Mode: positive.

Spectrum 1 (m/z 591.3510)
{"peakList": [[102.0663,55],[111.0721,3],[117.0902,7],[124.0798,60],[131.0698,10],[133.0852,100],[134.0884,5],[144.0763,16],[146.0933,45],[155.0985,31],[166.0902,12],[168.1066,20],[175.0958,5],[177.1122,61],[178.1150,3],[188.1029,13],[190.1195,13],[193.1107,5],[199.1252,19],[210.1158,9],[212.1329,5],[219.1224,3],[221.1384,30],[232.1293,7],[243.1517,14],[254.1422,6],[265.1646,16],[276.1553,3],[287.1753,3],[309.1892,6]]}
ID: [M+H]+ of C26H54O14; best candidate, uncertain: HO-PEG13-OH, OCCOCCOCCOCCOCCOCCOCCOCCOCCOCCOCCOCCOCCO. Class: Organooxygen compounds. It comes off at 454 s.
Structure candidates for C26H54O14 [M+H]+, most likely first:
  HO-PEG13-OH, OCCOCCOCCOCCOCCOCCOCCOCCOCCOCCOCCOCCOCCO (59%)
  none of these (41%)
Peaks:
  m/z 309.1892 C14H29O7+
  m/z 265.1646 C12H25O6+
  m/z 175.0958 C8H15O4+
  m/z 117.0902 C6H13O2+

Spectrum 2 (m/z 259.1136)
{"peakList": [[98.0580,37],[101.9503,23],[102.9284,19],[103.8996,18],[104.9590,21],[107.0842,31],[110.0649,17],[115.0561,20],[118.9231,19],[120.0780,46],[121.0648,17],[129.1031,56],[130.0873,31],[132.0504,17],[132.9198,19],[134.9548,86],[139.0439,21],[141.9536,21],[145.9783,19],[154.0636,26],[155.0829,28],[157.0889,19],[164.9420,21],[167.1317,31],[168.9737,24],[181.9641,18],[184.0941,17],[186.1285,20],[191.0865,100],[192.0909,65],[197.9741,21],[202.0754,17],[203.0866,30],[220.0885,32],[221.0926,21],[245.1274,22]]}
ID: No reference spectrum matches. Formula: undetermined. Fragments with one fitting formula: 130.0873 C6H12NO2+, 129.1031 C6H13N2O+. It comes off at 452 s.

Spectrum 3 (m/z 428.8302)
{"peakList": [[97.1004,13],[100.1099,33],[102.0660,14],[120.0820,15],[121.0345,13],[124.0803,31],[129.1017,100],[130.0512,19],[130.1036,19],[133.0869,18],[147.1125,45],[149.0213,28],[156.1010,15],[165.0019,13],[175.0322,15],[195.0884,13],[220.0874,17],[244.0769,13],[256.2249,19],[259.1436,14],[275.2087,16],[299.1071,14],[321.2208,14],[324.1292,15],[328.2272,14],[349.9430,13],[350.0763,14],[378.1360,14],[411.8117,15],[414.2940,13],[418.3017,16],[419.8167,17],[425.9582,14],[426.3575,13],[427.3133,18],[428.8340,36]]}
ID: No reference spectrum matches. Formula: undetermined. Fragments with one fitting formula: 100.1099 C6H14N+, 97.1004 C7H13+. It comes off at 410 s.

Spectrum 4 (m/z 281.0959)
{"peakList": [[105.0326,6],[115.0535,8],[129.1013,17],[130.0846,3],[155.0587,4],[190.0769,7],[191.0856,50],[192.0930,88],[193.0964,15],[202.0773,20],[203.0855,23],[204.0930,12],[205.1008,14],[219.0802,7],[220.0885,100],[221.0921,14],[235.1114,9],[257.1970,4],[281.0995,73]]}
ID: Likely calcium adduct ion: CaC14H22OCl+. It comes off at 390 s.

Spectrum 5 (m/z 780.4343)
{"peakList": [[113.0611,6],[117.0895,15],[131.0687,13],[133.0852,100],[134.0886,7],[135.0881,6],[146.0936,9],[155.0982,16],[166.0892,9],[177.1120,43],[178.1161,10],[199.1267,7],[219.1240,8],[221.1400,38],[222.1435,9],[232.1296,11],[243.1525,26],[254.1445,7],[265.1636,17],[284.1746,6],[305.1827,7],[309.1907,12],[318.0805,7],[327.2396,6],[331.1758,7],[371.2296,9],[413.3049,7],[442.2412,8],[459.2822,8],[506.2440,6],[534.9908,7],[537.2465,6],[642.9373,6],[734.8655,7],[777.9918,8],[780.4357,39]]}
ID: Tentative composition C37H66NO16+. It comes off at 394 s.
Peaks:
  m/z 780.4357 C37H66NO16+ precursor
  m/z 537.2465 C24H41O13+
  m/z 506.2440 C19H40NO14+
  m/z 459.2822 C20H43O11+
  m/z 442.2412 C22H36NO8+
  m/z 413.3049 C27H41O3+
  m/z 318.0805 C12H16NO9+
  m/z 309.1907 C14H29O7+
  m/z 265.1636 C12H25O6+
  m/z 117.0895 C6H13O2+

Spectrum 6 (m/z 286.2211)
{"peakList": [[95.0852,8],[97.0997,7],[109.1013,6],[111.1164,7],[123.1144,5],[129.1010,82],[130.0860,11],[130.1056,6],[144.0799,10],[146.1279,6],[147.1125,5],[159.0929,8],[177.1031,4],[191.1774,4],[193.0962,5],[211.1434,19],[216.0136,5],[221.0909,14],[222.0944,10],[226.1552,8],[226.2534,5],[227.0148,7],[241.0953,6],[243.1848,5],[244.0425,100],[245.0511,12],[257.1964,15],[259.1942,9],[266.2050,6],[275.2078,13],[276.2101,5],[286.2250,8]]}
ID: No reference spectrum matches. Formula: undetermined. Fragments with one fitting formula: 146.1279 C6H16N3O+, 111.1164 C8H15+, 109.1013 C8H13+, 97.0997 C7H13+. It comes off at 410 s.

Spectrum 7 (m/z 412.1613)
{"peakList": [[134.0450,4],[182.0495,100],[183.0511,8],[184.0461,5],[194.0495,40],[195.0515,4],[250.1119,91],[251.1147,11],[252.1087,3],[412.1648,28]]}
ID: Likely formula C17H25N5O5S ([M+H]+, ion C17H26N5O5S+). It comes off at 391 s.
Structure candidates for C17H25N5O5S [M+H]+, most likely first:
  CSc1nc(NCC=C(C)C)c2ncn(C3OC(CO)C(O)C(O)C3O)c2n1 (in silico) (21%)
  none of these (79%)
Peaks:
  m/z 412.1648 C17H26N5O5S+ precursor
  m/z 250.1119 C11H16N5S+
  m/z 184.0461 C5H6N5O3+

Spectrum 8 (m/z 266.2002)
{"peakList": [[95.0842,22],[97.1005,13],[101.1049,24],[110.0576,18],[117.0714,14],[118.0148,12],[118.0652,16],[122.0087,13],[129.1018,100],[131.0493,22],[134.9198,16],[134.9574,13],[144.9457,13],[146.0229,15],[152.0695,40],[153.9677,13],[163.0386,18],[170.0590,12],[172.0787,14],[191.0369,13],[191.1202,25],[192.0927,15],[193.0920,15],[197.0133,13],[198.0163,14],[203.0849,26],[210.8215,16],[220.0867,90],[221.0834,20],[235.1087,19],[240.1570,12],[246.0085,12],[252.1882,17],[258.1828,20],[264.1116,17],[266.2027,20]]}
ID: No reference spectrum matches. Formula: undetermined. Fragments with one fitting formula: 101.1049 C5H13N2+. It comes off at 405 s.

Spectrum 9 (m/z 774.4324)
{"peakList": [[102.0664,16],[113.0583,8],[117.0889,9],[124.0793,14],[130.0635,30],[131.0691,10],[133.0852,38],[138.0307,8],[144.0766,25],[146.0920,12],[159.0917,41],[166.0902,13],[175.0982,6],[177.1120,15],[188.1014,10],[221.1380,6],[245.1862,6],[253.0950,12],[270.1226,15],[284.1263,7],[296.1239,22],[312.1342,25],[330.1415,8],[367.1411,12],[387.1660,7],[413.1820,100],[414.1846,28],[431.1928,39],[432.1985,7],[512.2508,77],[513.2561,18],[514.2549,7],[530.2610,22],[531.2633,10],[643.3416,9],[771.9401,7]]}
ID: Likely formula C38H59N7O10 ([M+H]+, ion C38H60N7O10+). It comes off at 451 s.
Peaks:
  m/z 530.2610 C26H36N5O7+
  m/z 270.1226 C15H16N3O2+
  m/z 253.0950 C15H13N2O2+
  m/z 188.1014 C7H14N3O3+
  m/z 159.0917 C10H11N2+
  m/z 146.0920 C5H12N3O2+
  m/z 130.0635 C9H8N+
  m/z 102.0664 C3H8N3O+

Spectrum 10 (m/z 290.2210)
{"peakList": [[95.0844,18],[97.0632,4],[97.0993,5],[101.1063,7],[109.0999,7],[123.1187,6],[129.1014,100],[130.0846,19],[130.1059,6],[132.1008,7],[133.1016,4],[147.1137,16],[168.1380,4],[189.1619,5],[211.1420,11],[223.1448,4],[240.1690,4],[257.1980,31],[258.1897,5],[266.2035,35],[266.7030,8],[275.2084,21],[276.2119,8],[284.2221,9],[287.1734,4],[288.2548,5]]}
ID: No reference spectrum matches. Formula: undetermined. Fragments with one fitting formula: 101.1063 C5H13N2+, 97.0993 C7H13+. It comes off at 381 s.

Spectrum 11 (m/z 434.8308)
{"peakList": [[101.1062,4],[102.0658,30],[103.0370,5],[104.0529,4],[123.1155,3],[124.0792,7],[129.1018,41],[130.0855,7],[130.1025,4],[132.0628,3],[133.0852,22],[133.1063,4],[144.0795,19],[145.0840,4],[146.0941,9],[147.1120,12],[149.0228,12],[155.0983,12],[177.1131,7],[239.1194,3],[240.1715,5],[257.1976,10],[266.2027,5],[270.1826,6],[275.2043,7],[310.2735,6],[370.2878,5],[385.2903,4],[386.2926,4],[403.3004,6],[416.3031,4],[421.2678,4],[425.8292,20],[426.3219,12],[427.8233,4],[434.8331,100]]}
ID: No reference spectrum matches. Formula: undetermined. Fragments with one fitting formula: 103.0370 C4H7O3+, 101.1062 C5H13N2+. It comes off at 381 s.

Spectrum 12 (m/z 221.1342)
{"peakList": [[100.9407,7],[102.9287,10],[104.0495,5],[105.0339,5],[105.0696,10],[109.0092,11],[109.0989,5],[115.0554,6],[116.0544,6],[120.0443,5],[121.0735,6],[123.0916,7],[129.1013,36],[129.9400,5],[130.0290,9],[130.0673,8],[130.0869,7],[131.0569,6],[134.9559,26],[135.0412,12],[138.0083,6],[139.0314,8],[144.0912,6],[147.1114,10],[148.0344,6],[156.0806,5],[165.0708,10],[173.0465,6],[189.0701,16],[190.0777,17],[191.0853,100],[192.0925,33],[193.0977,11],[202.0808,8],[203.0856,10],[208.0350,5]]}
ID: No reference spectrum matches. Formula: undetermined. Neutral losses: C4H8 to 165.0708. It comes off at 421 s.

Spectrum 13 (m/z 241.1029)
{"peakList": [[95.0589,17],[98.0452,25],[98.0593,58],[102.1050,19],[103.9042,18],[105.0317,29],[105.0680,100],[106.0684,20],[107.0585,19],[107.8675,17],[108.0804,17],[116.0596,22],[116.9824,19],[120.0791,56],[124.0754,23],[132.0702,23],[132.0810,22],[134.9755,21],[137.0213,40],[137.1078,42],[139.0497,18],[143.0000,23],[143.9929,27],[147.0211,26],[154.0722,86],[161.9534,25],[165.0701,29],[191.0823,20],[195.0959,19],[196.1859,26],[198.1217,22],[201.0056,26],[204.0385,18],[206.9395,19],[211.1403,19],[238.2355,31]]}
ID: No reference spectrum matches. Formula: undetermined. Neutral losses: CH2O2 to 195.0959. Fragments with one fitting formula: 137.1078 C8H13N2+. It comes off at 452 s.

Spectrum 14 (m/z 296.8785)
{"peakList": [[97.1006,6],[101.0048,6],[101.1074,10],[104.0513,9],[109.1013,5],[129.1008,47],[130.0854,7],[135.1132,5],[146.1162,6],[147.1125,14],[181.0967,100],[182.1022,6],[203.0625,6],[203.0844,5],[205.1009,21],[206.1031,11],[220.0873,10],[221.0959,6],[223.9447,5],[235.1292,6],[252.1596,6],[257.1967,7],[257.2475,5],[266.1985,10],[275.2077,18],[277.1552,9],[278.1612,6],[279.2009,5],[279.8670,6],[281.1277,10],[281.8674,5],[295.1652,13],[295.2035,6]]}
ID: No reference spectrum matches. Formula: undetermined. It comes off at 399 s.

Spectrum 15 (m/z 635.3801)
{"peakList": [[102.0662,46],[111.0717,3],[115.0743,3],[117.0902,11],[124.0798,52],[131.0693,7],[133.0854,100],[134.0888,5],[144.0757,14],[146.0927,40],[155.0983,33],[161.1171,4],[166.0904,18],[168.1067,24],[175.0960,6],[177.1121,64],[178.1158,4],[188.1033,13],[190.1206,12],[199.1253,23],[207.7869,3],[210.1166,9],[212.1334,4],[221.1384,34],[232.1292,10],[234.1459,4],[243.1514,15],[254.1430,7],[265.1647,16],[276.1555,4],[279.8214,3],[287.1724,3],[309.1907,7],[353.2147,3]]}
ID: [M+H]+ of C28H58O15; probably HO-PEG14-OH, OCCOCCOCCOCCOCCOCCOCCOCCOCCOCCOCCOCCOCCOCCO or a near isomer. Class: Organooxygen compounds. It comes off at 456 s.
Structure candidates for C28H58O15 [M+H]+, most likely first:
  HO-PEG14-OH, OCCOCCOCCOCCOCCOCCOCCOCCOCCOCCOCCOCCOCCOCCO (43%)
  none of these (57%)
Peaks:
  m/z 309.1907 C14H29O7+
  m/z 265.1647 C12H25O6+
  m/z 175.0960 C8H15O4+
  m/z 117.0902 C6H13O2+

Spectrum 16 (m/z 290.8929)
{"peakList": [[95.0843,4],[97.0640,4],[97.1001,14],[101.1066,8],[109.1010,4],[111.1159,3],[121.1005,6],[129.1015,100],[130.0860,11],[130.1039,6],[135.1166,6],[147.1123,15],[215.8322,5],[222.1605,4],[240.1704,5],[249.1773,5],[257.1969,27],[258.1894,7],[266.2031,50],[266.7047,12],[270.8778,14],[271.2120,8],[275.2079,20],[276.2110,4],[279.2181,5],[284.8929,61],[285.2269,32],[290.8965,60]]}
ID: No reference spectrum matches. Formula: undetermined. It comes off at 401 s.

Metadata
Organism: Photorhabdus or Xenorhabdus
Acquired on: impact
Preparation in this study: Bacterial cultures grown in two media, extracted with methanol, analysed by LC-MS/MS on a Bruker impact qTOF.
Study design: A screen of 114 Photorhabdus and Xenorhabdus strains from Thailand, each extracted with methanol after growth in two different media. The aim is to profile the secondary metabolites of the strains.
Extract: methanol
Material: bacterial culture extract
Method: Bruker impact qTOF LC-MS/MS
Project: PhotoXeno Thai screen
